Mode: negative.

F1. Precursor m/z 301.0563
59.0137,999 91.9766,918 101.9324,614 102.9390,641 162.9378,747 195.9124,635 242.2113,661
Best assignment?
Likely inorganic or metal-containing ion. Confidence 0.65. It comes off at 387 s. Collision energy 53.

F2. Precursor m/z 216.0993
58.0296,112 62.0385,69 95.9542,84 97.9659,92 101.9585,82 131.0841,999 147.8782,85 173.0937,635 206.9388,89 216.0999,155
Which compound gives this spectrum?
Composition C8H14N3O4-; not identified further. It comes off at 402 s. Collision energy 53.

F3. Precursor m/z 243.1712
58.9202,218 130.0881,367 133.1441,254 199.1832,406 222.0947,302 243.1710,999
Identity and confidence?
Ion formula probably C12H23N2O3-. It comes off at 443 s. Collision energy 53.

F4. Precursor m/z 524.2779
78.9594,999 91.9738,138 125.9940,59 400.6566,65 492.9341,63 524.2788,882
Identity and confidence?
Formula candidates: C27H43NO7P-, score 0.49. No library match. It comes off at 479 s. Collision energy 53.

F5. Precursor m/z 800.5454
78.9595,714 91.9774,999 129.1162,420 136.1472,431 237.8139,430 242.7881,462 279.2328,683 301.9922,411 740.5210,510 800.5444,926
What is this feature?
Ion formula probably C43H79NO10P-. A better scan would help confirm this. It comes off at 503 s. Collision energy 53.

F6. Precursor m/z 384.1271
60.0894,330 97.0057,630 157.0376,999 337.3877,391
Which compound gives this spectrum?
Ion formula probably C10H27NO12P-. Confidence 0.51. It comes off at 523 s. Collision energy 53.
Fragment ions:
157.0376 C6H7NO4-•
97.0057 CH6O3P-

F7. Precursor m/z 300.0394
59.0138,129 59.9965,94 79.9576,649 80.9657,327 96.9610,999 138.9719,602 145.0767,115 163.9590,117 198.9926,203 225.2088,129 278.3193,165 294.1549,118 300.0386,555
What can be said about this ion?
Mass differences fit C8H13NO5 to 96.9610. Formula: undetermined. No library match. It comes off at 529 s. Collision energy 53.

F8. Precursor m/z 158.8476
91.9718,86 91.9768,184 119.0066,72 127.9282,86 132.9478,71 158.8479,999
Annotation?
Likely inorganic or metal-containing ion. Confidence 0.65. It comes off at 565 s. Collision energy 53.

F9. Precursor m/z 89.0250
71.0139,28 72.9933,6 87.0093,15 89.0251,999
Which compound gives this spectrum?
C3H5O3-; most likely C3H6O3 as [M-H]-. No structure assigned. Confidence 0.84. It comes off at 629 s. Collision energy 53.
Fragment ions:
89.0251 C3H5O3- (precursor)
72.9933 C2HO3- loss of CH4
71.0139 C3H3O2- loss of H2O
Ranked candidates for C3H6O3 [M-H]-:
Lactic acid, CC(O)C(=O)O: 17%
1,1-dihydroxypropan-2-one, CC(=O)C(O)O: 8%
Dihydroxyacetone, O=C(CO)CO: 6%
prop-2-ene-1,1,2-triol, C=C(O)C(O)O: 5%
3,3-dihydroxypropanal, O=CCC(O)O: 4%
not listed: 60%

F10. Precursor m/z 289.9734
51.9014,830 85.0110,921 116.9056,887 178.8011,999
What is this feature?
Likely inorganic or metal-containing ion. Confidence 0.65. It comes off at 630 s. Collision energy 53.

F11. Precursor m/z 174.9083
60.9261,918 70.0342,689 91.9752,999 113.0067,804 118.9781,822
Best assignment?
Likely inorganic or metal-containing ion. Confidence 0.65. It comes off at 640 s. Collision energy 53.

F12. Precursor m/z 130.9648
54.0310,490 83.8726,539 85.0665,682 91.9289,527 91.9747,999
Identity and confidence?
Likely inorganic or metal-containing ion. Confidence 0.65. The spectrum may be mixed. It comes off at 650 s. Collision energy 53.

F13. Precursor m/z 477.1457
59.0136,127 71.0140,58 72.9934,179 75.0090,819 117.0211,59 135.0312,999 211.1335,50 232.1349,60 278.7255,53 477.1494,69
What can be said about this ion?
Formula candidates: C17H25N4O12-, score 0.22. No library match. It comes off at 676 s. Collision energy 53.

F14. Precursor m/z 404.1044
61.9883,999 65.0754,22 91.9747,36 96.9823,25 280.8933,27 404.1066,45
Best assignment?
Formula candidates: C12H22NO14-, score 0.24. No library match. It comes off at 676 s. Collision energy 53.

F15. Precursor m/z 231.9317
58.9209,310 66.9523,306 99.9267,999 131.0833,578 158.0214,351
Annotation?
Likely inorganic or metal-containing ion. Confidence 0.65. It comes off at 764 s. Collision energy 53.

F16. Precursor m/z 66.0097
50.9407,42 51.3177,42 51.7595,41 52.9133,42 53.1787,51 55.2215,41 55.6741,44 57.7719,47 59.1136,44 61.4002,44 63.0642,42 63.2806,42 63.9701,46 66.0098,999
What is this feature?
Likely inorganic or metal-containing ion. Confidence 0.65. It comes off at 794 s. Collision energy 53.

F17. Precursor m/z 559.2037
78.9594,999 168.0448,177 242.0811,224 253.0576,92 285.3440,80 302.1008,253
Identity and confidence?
Formula: undetermined. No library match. It comes off at 834 s. Collision energy 53.

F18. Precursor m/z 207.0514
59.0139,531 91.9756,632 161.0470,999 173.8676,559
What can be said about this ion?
Ion formula probably C8H15O2S2-. Confidence 0.51. It comes off at 896 s. Collision energy 53.
Fragment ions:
161.0470 C7H13S2- loss of CH2O2
59.0139 C2H3O2-

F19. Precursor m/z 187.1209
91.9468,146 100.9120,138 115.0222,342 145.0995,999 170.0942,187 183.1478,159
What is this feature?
Mass differences fit NH3 to 170.0942. Formula: undetermined. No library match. It comes off at 956 s. Collision energy 53.

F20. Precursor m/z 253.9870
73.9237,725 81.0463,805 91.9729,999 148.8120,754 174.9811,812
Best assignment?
Likely inorganic or metal-containing ion. Confidence 0.65. It comes off at 969 s. Collision energy 53.

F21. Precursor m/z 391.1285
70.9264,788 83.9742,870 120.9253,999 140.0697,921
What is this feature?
Ion formula probably C13H29O9P2-. Some main peaks are unassigned, so the spectrum may be mixed. It comes off at 1012 s. Collision energy 53.

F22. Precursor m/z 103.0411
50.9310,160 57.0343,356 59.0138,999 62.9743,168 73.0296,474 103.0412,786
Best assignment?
Formula: undetermined. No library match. It comes off at 1078 s. Collision energy 53.

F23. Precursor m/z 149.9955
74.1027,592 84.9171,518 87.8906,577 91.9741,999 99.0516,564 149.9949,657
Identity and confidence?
Likely inorganic or metal-containing ion. Confidence 0.65. It comes off at 1084 s. Collision energy 53.

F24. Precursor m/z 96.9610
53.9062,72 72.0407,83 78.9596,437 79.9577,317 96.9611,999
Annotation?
Likely inorganic or metal-containing ion. Confidence 0.65. It comes off at 1141 s. Collision energy 53.

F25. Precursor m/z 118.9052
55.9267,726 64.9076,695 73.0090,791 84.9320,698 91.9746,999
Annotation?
Likely inorganic or metal-containing ion. Confidence 0.65. It comes off at 1144 s. Collision energy 53.

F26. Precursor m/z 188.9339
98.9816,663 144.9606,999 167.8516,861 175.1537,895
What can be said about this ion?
Likely inorganic or metal-containing ion. Confidence 0.65. The spectrum may be mixed. It comes off at 1194 s. Collision energy 53.

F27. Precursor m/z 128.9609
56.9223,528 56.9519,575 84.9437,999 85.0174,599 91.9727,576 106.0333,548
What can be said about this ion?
Likely inorganic or metal-containing ion. Confidence 0.65. The spectrum may be mixed. It comes off at 1220 s. Collision energy 53.

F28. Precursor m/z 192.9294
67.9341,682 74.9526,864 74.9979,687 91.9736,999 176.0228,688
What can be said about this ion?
Likely inorganic or metal-containing ion. Confidence 0.65. It comes off at 1279 s. Collision energy 53.

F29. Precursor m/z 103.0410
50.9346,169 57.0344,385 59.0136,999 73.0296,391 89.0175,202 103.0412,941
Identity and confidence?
Formula: undetermined. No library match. It comes off at 1332 s. Collision energy 53.

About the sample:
Source: Rattus norvegicus
Instrument: Thermo Q Exactive Orbitrap
Preparation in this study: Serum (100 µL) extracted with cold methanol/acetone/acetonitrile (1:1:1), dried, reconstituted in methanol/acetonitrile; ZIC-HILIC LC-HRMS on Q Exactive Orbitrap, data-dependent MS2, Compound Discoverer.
Time: 3 weeks treatment
Treatment: vehicle (saline)
Health: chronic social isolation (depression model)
Material: serum
Sample: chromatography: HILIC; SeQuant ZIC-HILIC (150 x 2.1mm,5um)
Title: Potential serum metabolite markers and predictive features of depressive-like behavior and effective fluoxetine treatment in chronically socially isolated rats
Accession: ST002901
